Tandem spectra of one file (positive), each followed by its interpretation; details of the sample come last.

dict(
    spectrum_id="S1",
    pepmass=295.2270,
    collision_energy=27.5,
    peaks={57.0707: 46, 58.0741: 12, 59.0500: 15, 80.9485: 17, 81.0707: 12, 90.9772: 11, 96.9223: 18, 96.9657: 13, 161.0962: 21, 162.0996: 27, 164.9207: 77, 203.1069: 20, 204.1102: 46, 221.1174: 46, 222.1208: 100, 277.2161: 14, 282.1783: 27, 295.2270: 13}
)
Ion formula C18H31O3+; adduct and structure open. A better scan would help confirm this. Much of the strong signal is not assigned to this ion. The spectrum may be mixed. Eluted at 1.4 min.

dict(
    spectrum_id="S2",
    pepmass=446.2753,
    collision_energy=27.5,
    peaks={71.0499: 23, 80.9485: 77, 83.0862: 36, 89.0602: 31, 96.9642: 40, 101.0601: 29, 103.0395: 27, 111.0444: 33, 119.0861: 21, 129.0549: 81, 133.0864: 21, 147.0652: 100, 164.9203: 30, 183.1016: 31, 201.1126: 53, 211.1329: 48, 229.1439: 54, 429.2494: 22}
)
Ion C22H40NO8+, likely [M+NH4]+ of C22H36O8; structure open. Confidence 0.78. Eluted at 1.4 min.
Candidates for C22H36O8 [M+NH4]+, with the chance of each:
- O=C1CCCCC(=O)OCCCCOC(=O)CCCCC(=O)OCCCCCCO1 (in silico): 10%
- CC1(C)COC(=O)CCCCC(=O)OCC(C)(C)COC(=O)CCCCC(=O)OC1: 6%
- not listed: 84%
Assigned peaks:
- m/z 71.0499 C4H7O+
- m/z 83.0862 C6H11+
- m/z 89.0602 C4H9O2+
- m/z 101.0601 C5H9O2+
- m/z 103.0395 C4H7O3+
- m/z 111.0444 C6H7O2+
- m/z 119.0861 C9H11+
- m/z 129.0549 C6H9O3+
- m/z 133.0864 C6H13O3+
- m/z 147.0652 C6H11O4+
- m/z 183.1016 C10H15O3+
- m/z 201.1126 C10H17O4+
- m/z 211.1329 C12H19O3+
- m/z 229.1439 C12H21O4+
- m/z 429.2494 C22H37O8+

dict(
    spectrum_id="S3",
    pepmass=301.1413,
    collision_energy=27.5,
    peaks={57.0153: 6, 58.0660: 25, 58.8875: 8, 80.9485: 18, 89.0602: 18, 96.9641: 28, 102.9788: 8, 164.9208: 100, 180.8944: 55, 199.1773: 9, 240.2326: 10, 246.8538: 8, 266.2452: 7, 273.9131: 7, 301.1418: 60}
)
Ion formula C16H22NaO4+; adduct and structure open. Another ion of the same compound would help confirm this. Much of the strong signal is not assigned to this ion. The spectrum may be mixed. Eluted at 1.4 min.

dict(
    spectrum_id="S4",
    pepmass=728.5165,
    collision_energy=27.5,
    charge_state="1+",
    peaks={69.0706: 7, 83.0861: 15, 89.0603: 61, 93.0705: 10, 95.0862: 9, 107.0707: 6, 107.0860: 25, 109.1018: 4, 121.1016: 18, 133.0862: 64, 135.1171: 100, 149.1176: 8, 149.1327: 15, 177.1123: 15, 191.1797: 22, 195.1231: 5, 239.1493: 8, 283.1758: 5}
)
Tentative composition C36H74NO13+. The call may need more than this one scan. Confidence 0.81. Eluted at 1.4 min.
Candidates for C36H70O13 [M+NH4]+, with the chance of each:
- CCCCCCCCCC(=O)OCCOCCOCCOCCOCCOCCOCCOCCOCCOCCOC(=O)CCCCC: 12%
- CCCCC(CC)C(=O)OCCOCCOCCOCCOCCOCCOCCOCCOCCOCCOC(=O)C(CC)CCCC: 8%
- CCCCCCCC(=O)OCCOCCOCCOCCOCCOCCOCCOCCOCCOCCOC(=O)C(CC)CCCC: 4%
- not listed: 76%
Assigned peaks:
- m/z 69.0706 C5H9+
- m/z 83.0861 C6H11+
- m/z 89.0603 C4H9O2+
- m/z 93.0705 C7H9+
- m/z 95.0862 C7H11+
- m/z 107.0707 C4H11O3+
- m/z 107.0860 C8H11+
- m/z 109.1018 C8H13+
- m/z 133.0862 C6H13O3+
- m/z 149.1176 C7H17O3+
- m/z 149.1327 C11H17+
- m/z 177.1123 C8H17O4+
- m/z 191.1797 C14H23+
- m/z 195.1231 C8H19O5+
- m/z 239.1493 C10H23O6+
- m/z 283.1758 C12H27O7+

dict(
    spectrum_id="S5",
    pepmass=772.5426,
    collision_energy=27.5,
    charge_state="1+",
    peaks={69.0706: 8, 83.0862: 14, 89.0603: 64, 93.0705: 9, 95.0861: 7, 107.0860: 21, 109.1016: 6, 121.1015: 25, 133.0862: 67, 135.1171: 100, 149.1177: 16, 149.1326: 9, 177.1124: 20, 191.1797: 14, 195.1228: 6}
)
Tentative composition C38H78NO14+. The call may need more than this one scan. Confidence 0.80. Eluted at 1.4 min.
Assigned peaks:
- m/z 69.0706 C5H9+
- m/z 83.0862 C6H11+
- m/z 89.0603 C4H9O2+
- m/z 93.0705 C7H9+
- m/z 95.0861 C7H11+
- m/z 107.0860 C8H11+
- m/z 109.1016 C8H13+
- m/z 133.0862 C6H13O3+
- m/z 149.1177 C7H17O3+
- m/z 149.1326 C11H17+
- m/z 177.1124 C8H17O4+
- m/z 191.1797 C14H23+
- m/z 195.1228 C8H19O5+

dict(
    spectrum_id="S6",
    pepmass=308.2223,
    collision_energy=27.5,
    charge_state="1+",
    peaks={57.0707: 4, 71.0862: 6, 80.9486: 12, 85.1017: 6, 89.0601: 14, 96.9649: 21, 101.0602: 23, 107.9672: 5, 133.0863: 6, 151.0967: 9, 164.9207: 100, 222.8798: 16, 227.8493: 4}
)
Tentative composition C18H30NO3+. Another ion of the same compound would help confirm this. Much of the strong signal is not assigned to this ion. Eluted at 1.4 min.

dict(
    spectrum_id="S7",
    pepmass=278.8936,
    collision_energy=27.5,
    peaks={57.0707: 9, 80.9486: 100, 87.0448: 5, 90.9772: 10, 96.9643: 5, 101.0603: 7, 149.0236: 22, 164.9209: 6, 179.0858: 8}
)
Fragments with one fitting formula: 57.0707 C4H9+. The spectrum may be mixed. Eluted at 1.4 min.

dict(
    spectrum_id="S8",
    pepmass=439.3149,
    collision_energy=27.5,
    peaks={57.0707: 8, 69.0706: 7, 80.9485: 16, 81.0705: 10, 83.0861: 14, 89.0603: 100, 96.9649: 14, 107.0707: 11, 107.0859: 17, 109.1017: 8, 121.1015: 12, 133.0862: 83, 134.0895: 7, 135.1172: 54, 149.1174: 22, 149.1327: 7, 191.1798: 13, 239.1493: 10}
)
Fragments with one fitting formula: 149.1327 C11H17+, 149.1174 C7H17O3+, 133.0862 C6H13O3+, 109.1017 C8H13+, 107.0859 C8H11+, 107.0707 C4H11O3+, 89.0603 C4H9O2+, 83.0861 C6H11+, 81.0705 C6H9+, 69.0706 C5H9+. Eluted at 1.4 min.

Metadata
Organism or sample type: Homo sapiens
Instrument: Thermo Q Exactive Orbitrap
Clinical group: healthy
Extract: hexane phase (neutral lipids)
Material: adipose tissue
Sample metadata: sample source: Gluteal WAT; chromatography: Reversed phase; Thermo Accucore C18 (150 x 2.1mm,2.6um); extraction phase: HEX
Project: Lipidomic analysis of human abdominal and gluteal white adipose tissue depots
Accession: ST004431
